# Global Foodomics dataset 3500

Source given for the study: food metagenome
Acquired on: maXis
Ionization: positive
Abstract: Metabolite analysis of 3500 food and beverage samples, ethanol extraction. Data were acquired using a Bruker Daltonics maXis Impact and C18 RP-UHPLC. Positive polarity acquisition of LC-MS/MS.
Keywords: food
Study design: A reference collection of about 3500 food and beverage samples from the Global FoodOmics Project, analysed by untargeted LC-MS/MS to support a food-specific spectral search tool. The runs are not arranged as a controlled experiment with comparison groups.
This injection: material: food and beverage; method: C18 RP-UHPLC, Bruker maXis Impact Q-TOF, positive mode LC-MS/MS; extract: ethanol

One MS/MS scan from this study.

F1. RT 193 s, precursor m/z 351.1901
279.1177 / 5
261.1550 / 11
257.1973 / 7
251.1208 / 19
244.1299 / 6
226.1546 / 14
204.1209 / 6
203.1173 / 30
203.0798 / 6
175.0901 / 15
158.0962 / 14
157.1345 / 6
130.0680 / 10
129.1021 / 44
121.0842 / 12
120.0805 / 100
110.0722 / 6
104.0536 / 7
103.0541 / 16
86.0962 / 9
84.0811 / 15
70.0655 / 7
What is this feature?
By mass alone: 158.0962 C11H12N+, 120.0805 C8H10N+, 103.0541 C8H7+, 86.0962 C5H12N+, 84.0811 C5H10N+, 70.0655 C4H8N+. Possible markers: 120.0805 (phenylalanine immonium).
